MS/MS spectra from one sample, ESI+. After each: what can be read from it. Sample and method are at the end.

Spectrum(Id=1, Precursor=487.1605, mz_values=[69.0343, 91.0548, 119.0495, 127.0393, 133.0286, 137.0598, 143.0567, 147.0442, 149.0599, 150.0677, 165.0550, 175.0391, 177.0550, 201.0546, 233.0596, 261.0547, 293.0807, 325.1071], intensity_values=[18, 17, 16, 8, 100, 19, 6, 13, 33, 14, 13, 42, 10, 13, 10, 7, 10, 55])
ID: Ion formula probably C25H27O10+. CE 27.5.
Assigned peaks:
  69.0343 C4H5O+
  91.0548 C7H7+
  119.0495 C8H7O+
  127.0393 C6H7O3+
  133.0286 C8H5O2+
  137.0598 C8H9O2+
  147.0442 C9H7O2+
  149.0599 C9H9O2+
  150.0677 C9H10O2+•
  165.0550 C9H9O3+
  175.0391 C10H7O3+
  177.0550 C10H9O3+
  201.0546 C12H9O3+
  233.0596 C16H9O2+
  261.0547 C17H9O3+
  293.0807 C18H13O4+
  325.1071 C19H17O5+

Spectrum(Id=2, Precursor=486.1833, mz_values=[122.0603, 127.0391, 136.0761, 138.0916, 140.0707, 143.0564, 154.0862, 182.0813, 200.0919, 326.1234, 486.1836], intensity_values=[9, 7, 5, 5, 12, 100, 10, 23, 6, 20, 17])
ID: Low-mass fragments fit 154.0862 C8H12NO2+, 140.0707 C7H10NO2+, 136.0761 C8H10NO+, 127.0391 C6H7O3+, 122.0603 C7H8NO+. No confident formula. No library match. CE 27.5.

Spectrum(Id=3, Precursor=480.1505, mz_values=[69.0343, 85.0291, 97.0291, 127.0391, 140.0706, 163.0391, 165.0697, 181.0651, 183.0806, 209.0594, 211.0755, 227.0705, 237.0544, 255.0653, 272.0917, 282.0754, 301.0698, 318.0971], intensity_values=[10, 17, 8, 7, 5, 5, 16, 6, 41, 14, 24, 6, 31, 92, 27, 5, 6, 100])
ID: C22H26NO11+; most likely C22H25NO11 as [M+H]+. No structure assigned. CE 27.5.
Assigned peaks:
  69.0343 C4H5O+
  85.0291 C4H5O2+
  97.0291 C5H5O2+
  127.0391 C6H7O3+
  140.0706 C7H10NO2+
  163.0391 C9H7O3+
  165.0697 C13H9+
  181.0651 C13H9O+
  183.0806 C13H11O+
  209.0594 C14H9O2+
  211.0755 C14H11O2+
  227.0705 C14H11O3+
  237.0544 C15H9O3+
  255.0653 C15H11O4+
  272.0917 C15H14NO4+
  282.0754 C16H12NO4+
  318.0971 C16H16NO6+

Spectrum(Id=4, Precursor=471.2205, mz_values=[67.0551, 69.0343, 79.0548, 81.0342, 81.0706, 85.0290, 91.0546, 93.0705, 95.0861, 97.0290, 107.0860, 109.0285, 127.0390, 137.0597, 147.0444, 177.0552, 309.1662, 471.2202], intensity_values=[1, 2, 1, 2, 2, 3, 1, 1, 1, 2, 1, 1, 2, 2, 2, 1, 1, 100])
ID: Low-mass fragments fit 127.0390 C6H7O3+, 109.0285 C6H5O2+, 107.0860 C8H11+, 97.0290 C5H5O2+, 95.0861 C7H11+, 91.0546 C7H7+, 79.0548 C6H7+. No confident formula. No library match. CE 27.5.

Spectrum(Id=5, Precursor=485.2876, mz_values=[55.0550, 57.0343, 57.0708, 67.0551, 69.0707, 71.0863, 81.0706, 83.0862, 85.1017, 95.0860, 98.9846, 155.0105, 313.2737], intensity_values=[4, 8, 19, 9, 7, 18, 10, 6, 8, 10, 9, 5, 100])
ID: A weak lead: LPG 16:0, C22H45O9P, [M+H]+. CE 27.5.
Assigned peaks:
  55.0550 C4H7+
  57.0343 C3H5O+
  57.0708 C4H9+
  67.0551 C5H7+
  69.0707 C5H9+
  71.0863 C5H11+
  81.0706 C6H9+
  83.0862 C6H11+
  85.1017 C6H13+
  95.0860 C7H11+
  98.9846 H4O4P+
  155.0105 C3H8O5P+
  313.2737 C19H37O3+

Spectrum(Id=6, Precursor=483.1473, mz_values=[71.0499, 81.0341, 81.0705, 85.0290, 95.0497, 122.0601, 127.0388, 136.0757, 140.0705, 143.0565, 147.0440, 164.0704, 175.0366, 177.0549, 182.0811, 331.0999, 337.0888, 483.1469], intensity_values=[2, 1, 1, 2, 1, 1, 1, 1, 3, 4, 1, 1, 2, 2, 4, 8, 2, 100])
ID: Losses from the precursor: C6H10O4 to 337.0888. Low-mass fragments fit 140.0705 C7H10NO2+, 136.0757 C8H10NO+, 127.0388 C6H7O3+, 122.0601 C7H8NO+, 95.0497 C6H7O+, 85.0290 C4H5O2+, 81.0705 C6H9+, 81.0341 C5H5O+. No confident formula. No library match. CE 27.5.

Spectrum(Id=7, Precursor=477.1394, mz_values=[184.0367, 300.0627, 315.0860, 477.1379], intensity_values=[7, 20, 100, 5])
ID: Likely cirsimarin, COc1cc2oc(-c3ccc(OC4OC(CO)C(O)C(O)C4O)cc3)cc(=O)c2c(O)c1OC or a close isomer (C23H24O11, [M+H]+). CE 27.5.
Assigned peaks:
  300.0627 C16H12O6+•
  315.0860 C17H15O6+
  477.1379 C23H25O11+ (precursor)

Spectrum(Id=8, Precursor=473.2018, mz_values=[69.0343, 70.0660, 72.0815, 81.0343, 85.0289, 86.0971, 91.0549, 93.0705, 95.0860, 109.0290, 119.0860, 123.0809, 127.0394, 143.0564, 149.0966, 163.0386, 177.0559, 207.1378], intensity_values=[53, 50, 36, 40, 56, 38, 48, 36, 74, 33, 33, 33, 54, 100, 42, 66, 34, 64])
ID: Losses from the precursor: C12H20O10 to 149.0966. Low-mass fragments fit 149.0966 C10H13O+, 127.0394 C6H7O3+, 123.0809 C8H11O+, 119.0860 C9H11+, 109.0290 C6H5O2+, 95.0860 C7H11+, 85.0289 C4H5O2+. No confident formula. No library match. CE 27.5.

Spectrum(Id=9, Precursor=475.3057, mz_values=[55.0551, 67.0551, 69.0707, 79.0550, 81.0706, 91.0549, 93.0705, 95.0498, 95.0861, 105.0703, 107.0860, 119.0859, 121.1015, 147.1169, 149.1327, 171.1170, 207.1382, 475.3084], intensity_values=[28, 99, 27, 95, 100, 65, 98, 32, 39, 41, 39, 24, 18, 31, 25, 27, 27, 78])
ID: Ion formula probably C28H43O6+. CE 27.5.
Assigned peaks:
  55.0551 C4H7+
  67.0551 C5H7+
  69.0707 C5H9+
  79.0550 C6H7+
  81.0706 C6H9+
  91.0549 C7H7+
  93.0705 C7H9+
  95.0498 C6H7O+
  95.0861 C7H11+
  105.0703 C8H9+
  107.0860 C8H11+
  119.0859 C9H11+
  121.1015 C9H13+
  147.1169 C11H15+
  149.1327 C11H17+
  171.1170 C13H15+
  207.1382 C13H19O2+
  475.3084 C28H43O6+ (precursor)

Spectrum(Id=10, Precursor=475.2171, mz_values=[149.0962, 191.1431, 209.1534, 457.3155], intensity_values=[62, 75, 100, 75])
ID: Ion formula probably C22H35O11+. CE 27.5.
Assigned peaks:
  149.0962 C10H13O+
  191.1431 C13H19O+
  209.1534 C13H21O2+

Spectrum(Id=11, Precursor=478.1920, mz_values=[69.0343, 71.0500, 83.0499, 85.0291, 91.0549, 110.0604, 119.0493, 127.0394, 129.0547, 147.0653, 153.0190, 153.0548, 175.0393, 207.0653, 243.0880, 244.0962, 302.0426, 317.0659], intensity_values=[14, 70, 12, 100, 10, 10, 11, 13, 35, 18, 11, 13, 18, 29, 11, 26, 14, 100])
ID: Composition C20H32NO12+; not identified further. CE 27.5.
Assigned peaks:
  69.0343 C4H5O+
  71.0500 C4H7O+
  83.0499 C5H7O+
  85.0291 C4H5O2+
  91.0549 C7H7+
  119.0493 C8H7O+
  127.0394 C6H7O3+
  129.0547 C6H9O3+
  147.0653 C6H11O4+
  153.0190 C7H5O4+
  153.0548 C8H9O3+
  175.0393 C10H7O3+
  207.0653 C11H11O4+
  244.0962 C14H14NO3+

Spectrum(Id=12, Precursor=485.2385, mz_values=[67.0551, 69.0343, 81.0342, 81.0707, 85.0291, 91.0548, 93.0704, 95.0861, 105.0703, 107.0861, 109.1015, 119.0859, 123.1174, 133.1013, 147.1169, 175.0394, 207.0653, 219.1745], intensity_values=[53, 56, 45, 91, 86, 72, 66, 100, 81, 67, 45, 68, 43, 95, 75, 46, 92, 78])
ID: Ion formula probably C24H37O10+. CE 27.5.
Assigned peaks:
  67.0551 C5H7+
  69.0343 C4H5O+
  81.0342 C5H5O+
  81.0707 C6H9+
  85.0291 C4H5O2+
  91.0548 C7H7+
  93.0704 C7H9+
  95.0861 C7H11+
  105.0703 C8H9+
  107.0861 C8H11+
  109.1015 C8H13+
  119.0859 C9H11+
  123.1174 C9H15+
  133.1013 C10H13+
  147.1169 C11H15+
  175.0394 C10H7O3+
  207.0653 C11H11O4+
  219.1745 C15H23O+

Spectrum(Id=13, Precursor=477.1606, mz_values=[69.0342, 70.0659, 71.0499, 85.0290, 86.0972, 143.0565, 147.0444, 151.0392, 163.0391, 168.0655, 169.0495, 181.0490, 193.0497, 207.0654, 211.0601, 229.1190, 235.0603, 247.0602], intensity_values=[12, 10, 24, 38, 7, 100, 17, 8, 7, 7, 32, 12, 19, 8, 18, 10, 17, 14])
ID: Low-mass fragments fit 169.0495 C8H9O4+, 168.0655 C8H10NO3+. No confident formula. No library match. CE 27.5.

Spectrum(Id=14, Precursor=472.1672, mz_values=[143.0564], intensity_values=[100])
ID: No confident formula. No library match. CE 27.5.

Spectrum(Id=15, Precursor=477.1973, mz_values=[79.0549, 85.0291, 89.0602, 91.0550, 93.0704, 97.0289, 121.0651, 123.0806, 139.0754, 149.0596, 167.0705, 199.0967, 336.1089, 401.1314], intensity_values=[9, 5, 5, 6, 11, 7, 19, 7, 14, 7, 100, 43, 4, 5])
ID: Ion formula probably C21H33O12+. CE 27.5.
Assigned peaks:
  79.0549 C6H7+
  85.0291 C4H5O2+
  89.0602 C4H9O2+
  91.0550 C7H7+
  93.0704 C7H9+
  97.0289 C5H5O2+
  121.0651 C8H9O+
  123.0806 C8H11O+
  139.0754 C8H11O2+
  149.0596 C9H9O2+
  167.0705 C9H11O3+
  199.0967 C10H15O4+

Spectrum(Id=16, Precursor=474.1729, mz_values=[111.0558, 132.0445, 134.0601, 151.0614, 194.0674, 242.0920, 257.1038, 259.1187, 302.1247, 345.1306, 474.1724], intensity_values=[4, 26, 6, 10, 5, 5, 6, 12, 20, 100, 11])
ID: [M+H]+ of C20H23N7O7, probably Folinic acid, Nc1nc(=O)c2c([nH]1)NCC(CNc1ccc(C(=O)NC(CCC(=O)O)C(=O)O)cc1)N2C=O. CE 27.5.
Assigned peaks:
  111.0558 C5H7N2O+
  132.0445 C8H6NO+
  134.0601 C8H8NO+
  151.0614 C6H7N4O+
  194.0674 C7H8N5O2+ (*C1CNc2[nH]c(N)nc(=O)c2N1C=O)
  242.0920 C13H12N3O2+
  257.1038 C13H13N4O2+
  302.1247 C14H16N5O3+
  345.1306 C15H17N6O4+
  474.1724 C20H24N7O7+ (precursor)
Possible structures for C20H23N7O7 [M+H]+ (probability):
  Folinic acid, Nc1nc(=O)c2c([nH]1)NCC(CNc1ccc(C(=O)NC(CCC(=O)O)C(=O)O)cc1)N2C=O 71%
  none of these 29%

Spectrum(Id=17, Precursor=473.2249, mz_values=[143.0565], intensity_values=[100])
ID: Tentative formulas, best first: C20H33N4O9+ 0.11. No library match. CE 27.5.

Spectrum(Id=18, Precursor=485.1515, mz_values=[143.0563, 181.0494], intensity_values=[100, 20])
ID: Tentative formulas, best first: C19H25N4O11+ 0.38. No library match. CE 27.5.

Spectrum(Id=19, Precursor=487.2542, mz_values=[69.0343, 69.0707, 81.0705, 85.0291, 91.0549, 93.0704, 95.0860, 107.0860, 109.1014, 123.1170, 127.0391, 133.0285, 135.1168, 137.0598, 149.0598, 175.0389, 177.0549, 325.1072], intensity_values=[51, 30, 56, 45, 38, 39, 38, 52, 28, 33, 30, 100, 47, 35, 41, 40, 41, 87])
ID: Low-mass fragments fit 137.0598 C8H9O2+, 135.1168 C10H15+, 127.0391 C6H7O3+, 123.1170 C9H15+, 109.1014 C8H13+, 107.0860 C8H11+, 95.0860 C7H11+, 93.0704 C7H9+. No confident formula. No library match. CE 27.5.

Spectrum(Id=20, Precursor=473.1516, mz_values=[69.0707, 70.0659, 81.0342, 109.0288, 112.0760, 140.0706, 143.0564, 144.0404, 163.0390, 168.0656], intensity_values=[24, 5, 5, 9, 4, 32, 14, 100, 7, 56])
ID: Low-mass fragments fit 168.0656 C8H10NO3+, 140.0706 C7H10NO2+, 109.0288 C6H5O2+. Tentative formulas, best first: C18H25N4O11+ 0.24. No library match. CE 27.5.

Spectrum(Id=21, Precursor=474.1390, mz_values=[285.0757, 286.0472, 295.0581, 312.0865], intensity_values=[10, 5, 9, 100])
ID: Ion formula probably C23H24NO10+. CE 27.5.
Assigned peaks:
  285.0757 C16H13O5+
  312.0865 C17H14NO5+

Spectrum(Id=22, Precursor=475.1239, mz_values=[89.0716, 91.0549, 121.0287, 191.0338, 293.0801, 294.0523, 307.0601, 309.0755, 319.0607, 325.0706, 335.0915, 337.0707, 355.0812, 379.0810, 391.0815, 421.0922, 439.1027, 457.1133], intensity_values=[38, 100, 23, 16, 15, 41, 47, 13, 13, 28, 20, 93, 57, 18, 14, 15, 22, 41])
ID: Losses from the precursor: H2O to 457.1133, 2 H2O to 439.1027, 3 H2O to 421.0922. No confident formula. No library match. CE 27.5.

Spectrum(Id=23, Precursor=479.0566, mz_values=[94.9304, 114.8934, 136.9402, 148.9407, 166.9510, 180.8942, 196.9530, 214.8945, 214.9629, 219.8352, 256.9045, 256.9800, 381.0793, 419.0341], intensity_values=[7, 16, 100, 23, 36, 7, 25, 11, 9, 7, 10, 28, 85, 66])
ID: Likely inorganic or metal-containing ion. CE 27.5.

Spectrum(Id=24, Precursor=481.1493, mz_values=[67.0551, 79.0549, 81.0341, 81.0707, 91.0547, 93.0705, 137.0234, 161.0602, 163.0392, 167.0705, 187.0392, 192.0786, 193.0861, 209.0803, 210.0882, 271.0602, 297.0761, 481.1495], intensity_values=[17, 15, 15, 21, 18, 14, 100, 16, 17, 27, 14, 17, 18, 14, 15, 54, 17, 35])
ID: C26H25O9+; most likely C26H24O9 as [M+H]+. No structure assigned. CE 27.5.
Assigned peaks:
  67.0551 C5H7+
  79.0549 C6H7+
  81.0341 C5H5O+
  81.0707 C6H9+
  91.0547 C7H7+
  93.0705 C7H9+
  137.0234 C7H5O3+
  161.0602 C10H9O2+
  163.0392 C9H7O3+
  167.0705 C9H11O3+
  187.0392 C11H7O3+
  192.0786 C11H12O3+•
  193.0861 C11H13O3+
  209.0803 C11H13O4+
  210.0882 C11H14O4+•
  271.0602 C15H11O5+
  297.0761 C17H13O5+
  481.1495 C26H25O9+ (precursor)

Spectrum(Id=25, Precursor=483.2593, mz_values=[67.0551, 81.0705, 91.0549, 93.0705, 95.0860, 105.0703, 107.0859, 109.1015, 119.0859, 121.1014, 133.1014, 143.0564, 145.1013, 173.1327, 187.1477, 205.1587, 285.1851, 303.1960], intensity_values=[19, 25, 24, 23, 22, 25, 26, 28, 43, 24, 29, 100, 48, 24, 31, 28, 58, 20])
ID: Losses from the precursor: C6H12O6 to 303.1960. Low-mass fragments fit 173.1327 C13H17+, 145.1013 C11H13+, 133.1014 C10H13+, 121.1014 C9H13+, 119.0859 C9H11+, 109.1015 C8H13+, 107.0859 C8H11+, 105.0703 C8H9+, 95.0860 C7H11+, 93.0705 C7H9+. No confident formula. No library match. CE 27.5.

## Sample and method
Organism listed for the study: Wisteria sinensis
Acquired on: Q Exactive
Title: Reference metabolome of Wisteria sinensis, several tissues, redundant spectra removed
